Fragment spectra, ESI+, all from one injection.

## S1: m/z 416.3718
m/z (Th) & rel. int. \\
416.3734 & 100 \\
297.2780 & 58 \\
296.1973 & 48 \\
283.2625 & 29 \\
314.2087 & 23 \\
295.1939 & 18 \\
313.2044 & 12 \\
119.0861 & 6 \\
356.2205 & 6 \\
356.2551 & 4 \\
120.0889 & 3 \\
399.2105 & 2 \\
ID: Ion formula probably C24H50NO4+. This scan alone may not settle the call. Retention time: 138 s.

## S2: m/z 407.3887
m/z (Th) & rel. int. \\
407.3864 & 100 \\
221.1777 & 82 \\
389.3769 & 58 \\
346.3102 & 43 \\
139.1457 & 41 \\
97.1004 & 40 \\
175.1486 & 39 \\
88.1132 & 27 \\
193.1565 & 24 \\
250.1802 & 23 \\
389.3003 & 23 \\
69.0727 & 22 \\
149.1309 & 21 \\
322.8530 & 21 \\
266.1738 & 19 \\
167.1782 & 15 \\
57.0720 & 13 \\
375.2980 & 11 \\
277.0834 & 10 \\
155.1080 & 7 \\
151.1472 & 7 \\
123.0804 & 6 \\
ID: Ion formula probably C27H51O2+. This ion alone may not settle the call. Retention time: 181 s.

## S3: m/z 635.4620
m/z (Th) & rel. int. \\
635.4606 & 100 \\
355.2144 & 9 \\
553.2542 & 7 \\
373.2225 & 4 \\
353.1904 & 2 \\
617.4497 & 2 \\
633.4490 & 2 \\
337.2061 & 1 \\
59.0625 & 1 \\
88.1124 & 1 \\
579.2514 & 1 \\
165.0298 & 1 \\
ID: Ion formula probably C36H68KO6+. This ion alone may not settle the call. Retention time: 184 s.

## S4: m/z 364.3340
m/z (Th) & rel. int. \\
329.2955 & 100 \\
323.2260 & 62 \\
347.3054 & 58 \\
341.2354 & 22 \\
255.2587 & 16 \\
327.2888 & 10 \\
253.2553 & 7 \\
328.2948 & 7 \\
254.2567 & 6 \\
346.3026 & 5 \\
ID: Precursor loses NH3 to 347.3054, H2O + NH3 to 329.2955. No formula scored well. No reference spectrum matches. Retention time: 194 s.

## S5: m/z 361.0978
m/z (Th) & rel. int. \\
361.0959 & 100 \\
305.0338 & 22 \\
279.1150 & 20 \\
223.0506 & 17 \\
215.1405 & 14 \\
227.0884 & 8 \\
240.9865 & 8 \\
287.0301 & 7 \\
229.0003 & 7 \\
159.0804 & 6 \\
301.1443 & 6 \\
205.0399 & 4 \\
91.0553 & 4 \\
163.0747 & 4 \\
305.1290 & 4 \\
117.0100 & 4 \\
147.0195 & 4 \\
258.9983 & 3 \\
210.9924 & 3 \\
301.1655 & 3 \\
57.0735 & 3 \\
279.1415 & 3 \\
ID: Precursor loses C4H8 to 305.0338. Small ions: 91.0553 C7H7+. Often a marker: 91.0553 (benzyl or tropylium); isomers are possible. No formula scored well. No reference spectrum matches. Retention time: 278 s.

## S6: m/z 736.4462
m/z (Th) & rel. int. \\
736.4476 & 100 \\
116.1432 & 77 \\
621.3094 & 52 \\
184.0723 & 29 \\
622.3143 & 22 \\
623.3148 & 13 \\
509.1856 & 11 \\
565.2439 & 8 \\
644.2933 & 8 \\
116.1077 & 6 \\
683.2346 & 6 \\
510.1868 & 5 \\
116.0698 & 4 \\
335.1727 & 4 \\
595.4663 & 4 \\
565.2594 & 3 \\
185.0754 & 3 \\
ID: Small ions: 116.1432 C7H18N+, 116.1077 C6H14NO+, 116.0698 C5H10NO2+. No formula scored well. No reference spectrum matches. Retention time: 284 s.

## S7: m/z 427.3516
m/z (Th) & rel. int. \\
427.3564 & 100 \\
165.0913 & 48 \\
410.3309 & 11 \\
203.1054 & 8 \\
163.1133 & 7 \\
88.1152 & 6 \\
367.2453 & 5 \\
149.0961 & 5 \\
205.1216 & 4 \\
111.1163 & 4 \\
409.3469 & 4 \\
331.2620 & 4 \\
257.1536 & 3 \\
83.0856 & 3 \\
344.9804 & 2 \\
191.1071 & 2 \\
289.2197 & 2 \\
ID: Small ions: 111.1163 C8H15+, 83.0856 C6H11+. Tentative formulas, best first: C24H47N2O4+, score 0.30. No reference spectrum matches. Retention time: 298 s.

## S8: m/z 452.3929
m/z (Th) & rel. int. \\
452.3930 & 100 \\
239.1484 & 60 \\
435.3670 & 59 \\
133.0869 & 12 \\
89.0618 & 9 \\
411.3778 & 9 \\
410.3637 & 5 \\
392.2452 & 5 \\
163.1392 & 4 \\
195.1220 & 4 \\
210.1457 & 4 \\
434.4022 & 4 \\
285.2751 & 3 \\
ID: Tentatively CCCCCCCCCCCCCCOCCOCCOCCOCCOCCO or a related isomer (C24H50O6, [M+NH4]+). (p = 0.51). Retention time: 301 s.
Structure candidates for C24H50O6 [M+NH4]+, most likely first: CCCCCCCCCCCCCCOCCOCCOCCOCCOCCO: 0.25; CCCCCCCCCCCCC(C)OCCOCCOCCOCCOCCO (in silico): 0.05; none of these: 0.70
Fragment ions: m/z 195.1220 C8H19O5+; m/z 239.1484 C10H23O6+; m/z 435.3670 C24H51O6+ (NH3 lost); m/z 452.3930 C24H54NO6+ (precursor)

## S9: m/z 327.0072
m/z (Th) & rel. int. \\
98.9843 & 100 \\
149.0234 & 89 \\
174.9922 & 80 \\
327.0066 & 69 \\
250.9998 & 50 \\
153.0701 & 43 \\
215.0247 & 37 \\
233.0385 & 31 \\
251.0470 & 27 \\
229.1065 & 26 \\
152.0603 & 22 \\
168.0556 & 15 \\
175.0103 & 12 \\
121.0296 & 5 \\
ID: Likely formula C9H18Cl3O4P ([M+H]+, ion C9H19Cl3O4P+). Retention time: 306 s.

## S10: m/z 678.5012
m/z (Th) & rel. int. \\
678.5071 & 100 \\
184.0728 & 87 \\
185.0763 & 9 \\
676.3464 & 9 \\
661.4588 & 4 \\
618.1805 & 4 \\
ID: No formula scored well. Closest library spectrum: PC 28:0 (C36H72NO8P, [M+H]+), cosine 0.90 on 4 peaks; too weak to name it. Retention time: 336 s.

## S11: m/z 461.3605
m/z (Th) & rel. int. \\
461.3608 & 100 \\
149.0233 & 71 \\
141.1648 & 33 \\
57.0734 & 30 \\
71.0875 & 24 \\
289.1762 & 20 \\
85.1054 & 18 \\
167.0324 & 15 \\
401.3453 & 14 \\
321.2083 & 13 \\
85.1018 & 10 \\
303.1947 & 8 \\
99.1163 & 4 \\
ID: Likely formula C29H48O4 ([M+H]+, ion C29H49O4+). This scan alone may not settle the call. (p = 0.79). Retention time: 344 s.
Fragment ions: m/z 85.1018 C6H13+; m/z 99.1163 C7H15+; m/z 141.1648 C10H21+; m/z 149.0233 C8H5O3+; m/z 167.0324 C8H7O4+; m/z 303.1947 C19H27O3+; m/z 461.3608 C29H49O4+ (precursor)

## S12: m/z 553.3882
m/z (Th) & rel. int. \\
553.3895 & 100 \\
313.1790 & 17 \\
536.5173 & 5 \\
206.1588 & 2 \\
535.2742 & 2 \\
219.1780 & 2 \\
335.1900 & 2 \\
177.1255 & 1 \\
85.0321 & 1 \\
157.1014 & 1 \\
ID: Likely formula C30H58O5S ([M+Na]+, ion C30H58NaO5S+). Class: Carboxylic acids and derivatives. This ion alone may not settle the call. (p = 0.86). Retention time: 349 s.
Fragment ions: m/z 157.1014 C12H13+; m/z 177.1255 C10H18NaO+; m/z 219.1780 C12H27OS+; m/z 313.1790 C15H30NaO3S+; m/z 335.1900 C16H31O5S+; m/z 553.3895 C30H58NaO5S+ (precursor)

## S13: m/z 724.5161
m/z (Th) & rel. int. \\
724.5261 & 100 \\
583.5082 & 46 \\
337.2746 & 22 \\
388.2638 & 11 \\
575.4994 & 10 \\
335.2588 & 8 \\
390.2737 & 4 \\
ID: Ion formula probably C41H73NO7P+. The selected precursor is its M+2 isotope peak. (p = 0.63). Retention time: 387 s.

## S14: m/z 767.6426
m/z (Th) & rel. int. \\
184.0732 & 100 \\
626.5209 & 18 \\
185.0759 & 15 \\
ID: Likely the lipid SM 40:2;O2 (C45H89N2O6P, [M+H-H2O]+). (p = 0.85). Retention time: 403 s.
Fragment ions: m/z 184.0732 C5H15NO4P+

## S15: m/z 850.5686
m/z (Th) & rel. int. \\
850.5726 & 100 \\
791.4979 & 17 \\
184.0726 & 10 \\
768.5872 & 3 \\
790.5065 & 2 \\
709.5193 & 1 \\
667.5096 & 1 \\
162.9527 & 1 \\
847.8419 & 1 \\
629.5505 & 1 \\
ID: Tentatively the lipid PC 38:3 (C46H86NO8P, [M+K]+). This ion alone may not settle the call. (p = 0.65). Retention time: 434 s.
Fragment ions: m/z 791.4979 C43H77KO8P+ (C3H9N lost); m/z 850.5726 C46H86KNO8P+ (precursor)

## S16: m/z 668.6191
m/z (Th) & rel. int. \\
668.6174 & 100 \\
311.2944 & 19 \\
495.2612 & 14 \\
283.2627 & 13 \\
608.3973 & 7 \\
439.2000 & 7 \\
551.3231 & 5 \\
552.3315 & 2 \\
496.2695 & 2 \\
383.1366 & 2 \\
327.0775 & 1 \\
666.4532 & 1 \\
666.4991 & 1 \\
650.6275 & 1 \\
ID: Ion formula probably C41H82NO5+. Retention time: 456 s.

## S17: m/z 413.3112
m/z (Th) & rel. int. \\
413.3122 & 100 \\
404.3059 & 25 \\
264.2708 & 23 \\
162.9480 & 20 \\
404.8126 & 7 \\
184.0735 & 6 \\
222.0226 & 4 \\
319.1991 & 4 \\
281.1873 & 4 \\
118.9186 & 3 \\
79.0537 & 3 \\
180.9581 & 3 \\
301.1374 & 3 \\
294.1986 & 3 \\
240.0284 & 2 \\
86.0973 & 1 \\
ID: Small ions: 86.0973 C5H12N+, 79.0537 C6H7+. No formula scored well. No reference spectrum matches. Retention time: 468 s.

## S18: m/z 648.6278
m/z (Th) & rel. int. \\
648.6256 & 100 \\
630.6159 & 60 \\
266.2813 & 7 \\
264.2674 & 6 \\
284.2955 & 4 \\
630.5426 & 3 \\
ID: Tentatively the lipid Cer 42:2;O2 (C42H81NO3, [M+H]+). (p = 0.53). Retention time: 498 s.
Fragment ions: m/z 264.2674 C18H34N+; m/z 284.2955 C18H38NO+; m/z 630.6159 C42H80NO2+ (H2O lost); m/z 648.6256 C42H82NO3+ (precursor)

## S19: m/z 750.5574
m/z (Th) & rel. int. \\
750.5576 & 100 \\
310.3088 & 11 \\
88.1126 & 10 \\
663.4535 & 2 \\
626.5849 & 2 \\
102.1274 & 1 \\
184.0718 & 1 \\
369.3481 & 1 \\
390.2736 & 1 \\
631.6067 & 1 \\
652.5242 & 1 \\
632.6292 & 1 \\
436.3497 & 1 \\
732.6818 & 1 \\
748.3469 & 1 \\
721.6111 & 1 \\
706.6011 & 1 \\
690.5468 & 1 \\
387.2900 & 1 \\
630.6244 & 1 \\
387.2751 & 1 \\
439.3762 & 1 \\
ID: Small ions: 102.1274 C6H16N+, 88.1126 C5H14N+. No formula scored well. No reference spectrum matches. Retention time: 515 s.

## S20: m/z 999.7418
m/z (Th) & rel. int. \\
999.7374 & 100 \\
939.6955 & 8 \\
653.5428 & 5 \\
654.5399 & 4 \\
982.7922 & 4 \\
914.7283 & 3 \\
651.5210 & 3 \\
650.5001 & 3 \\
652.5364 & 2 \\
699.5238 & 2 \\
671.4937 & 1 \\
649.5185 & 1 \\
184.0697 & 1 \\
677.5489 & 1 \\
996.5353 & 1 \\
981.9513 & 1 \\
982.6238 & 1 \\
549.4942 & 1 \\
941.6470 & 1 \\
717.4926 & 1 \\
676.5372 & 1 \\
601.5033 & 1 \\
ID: Ion formula probably C65H100NaO6+. This ion alone may not settle the call. Retention time: 603 s.

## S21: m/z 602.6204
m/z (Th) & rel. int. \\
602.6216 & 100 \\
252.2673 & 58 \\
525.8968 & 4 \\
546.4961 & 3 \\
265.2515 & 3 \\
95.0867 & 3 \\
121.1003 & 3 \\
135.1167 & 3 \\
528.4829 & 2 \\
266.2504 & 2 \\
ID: Tentative formulas, best first: C41H80NO+, score 0.47. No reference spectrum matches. Retention time: 653 s.

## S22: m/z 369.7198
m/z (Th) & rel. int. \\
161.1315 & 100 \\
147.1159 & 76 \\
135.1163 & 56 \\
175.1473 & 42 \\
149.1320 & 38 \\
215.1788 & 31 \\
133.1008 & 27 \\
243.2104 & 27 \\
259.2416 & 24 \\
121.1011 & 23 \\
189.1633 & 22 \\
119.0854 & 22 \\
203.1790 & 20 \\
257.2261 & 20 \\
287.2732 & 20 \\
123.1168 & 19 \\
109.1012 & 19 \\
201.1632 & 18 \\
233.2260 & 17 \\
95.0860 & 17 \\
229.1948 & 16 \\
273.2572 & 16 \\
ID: Small ions: 149.1320 C11H17+, 135.1163 C10H15+, 133.1008 C10H13+, 123.1168 C9H15+, 121.1011 C9H13+, 119.0854 C9H11+, 109.1012 C8H13+, 95.0860 C7H11+. No formula scored well. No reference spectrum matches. Retention time: 655 s.

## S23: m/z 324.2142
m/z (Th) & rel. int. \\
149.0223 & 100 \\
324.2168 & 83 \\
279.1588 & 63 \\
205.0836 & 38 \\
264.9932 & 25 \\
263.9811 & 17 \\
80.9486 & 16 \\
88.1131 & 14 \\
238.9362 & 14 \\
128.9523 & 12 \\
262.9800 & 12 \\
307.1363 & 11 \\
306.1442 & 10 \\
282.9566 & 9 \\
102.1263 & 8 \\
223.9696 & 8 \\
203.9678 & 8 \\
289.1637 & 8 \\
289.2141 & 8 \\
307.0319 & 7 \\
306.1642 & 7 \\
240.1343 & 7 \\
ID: Small ions: 102.1263 C6H16N+, 88.1131 C5H14N+. No formula scored well. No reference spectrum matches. Retention time: 702 s.

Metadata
Preparation in this study: Serum lipid extraction.
This injection: run type: pooled QC; method: LC-QTOF positive mode
Title: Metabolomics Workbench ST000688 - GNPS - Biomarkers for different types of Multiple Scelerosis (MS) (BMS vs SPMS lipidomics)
Keywords: Metabolomics Workbench, ST000688, MS analysis
